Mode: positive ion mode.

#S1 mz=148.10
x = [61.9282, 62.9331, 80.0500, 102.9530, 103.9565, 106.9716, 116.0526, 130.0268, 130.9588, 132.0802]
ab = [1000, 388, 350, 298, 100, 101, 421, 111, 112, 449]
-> Reads as inorganic or metal-containing ion. Retention time: 17.9 min.

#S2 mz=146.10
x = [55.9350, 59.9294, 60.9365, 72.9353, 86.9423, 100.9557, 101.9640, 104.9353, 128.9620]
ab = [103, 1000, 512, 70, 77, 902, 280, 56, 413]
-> Reads as inorganic or metal-containing ion. Retention time: 17.9 min.

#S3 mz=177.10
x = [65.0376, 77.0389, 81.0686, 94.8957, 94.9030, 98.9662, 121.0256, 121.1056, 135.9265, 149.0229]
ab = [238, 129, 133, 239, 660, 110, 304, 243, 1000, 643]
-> No confident formula. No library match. Retention time: 17.9 min.

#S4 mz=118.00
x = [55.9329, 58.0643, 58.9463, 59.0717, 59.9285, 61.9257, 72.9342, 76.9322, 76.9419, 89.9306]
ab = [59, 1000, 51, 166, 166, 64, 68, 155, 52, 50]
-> Reads as inorganic or metal-containing ion. A better scan would help confirm this. Retention time: 17.9 min.

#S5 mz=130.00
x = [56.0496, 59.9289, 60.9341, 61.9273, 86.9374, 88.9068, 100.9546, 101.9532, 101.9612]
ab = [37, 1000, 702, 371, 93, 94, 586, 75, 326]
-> Reads as inorganic or metal-containing ion. Retention time: 17.9 min.

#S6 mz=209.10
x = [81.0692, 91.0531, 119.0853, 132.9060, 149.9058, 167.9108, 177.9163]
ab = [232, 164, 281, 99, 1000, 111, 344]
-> Reads as inorganic or metal-containing ion. A better scan would help confirm this. Retention time: 17.9 min.

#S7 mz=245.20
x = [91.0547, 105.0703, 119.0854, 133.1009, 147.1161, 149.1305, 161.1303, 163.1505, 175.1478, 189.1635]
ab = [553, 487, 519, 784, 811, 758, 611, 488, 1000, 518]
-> Reads as inorganic or metal-containing ion. A better scan would help confirm this. Retention time: 18.0 min.

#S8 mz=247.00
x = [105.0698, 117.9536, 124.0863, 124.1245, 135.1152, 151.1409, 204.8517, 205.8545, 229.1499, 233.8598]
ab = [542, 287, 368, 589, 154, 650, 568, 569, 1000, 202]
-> Reads as inorganic or metal-containing ion. A better scan would help confirm this. Retention time: 18.0 min.

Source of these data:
Organism or sample type: Mus musculus
Acquired on: ABI Sciex 5600 TripleTOF
Study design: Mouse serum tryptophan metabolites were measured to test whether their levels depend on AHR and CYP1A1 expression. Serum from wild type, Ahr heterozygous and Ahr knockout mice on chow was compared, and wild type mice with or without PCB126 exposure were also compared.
Genotype: wild type
Material: serum
Treatment: none (chow diet)
Sample: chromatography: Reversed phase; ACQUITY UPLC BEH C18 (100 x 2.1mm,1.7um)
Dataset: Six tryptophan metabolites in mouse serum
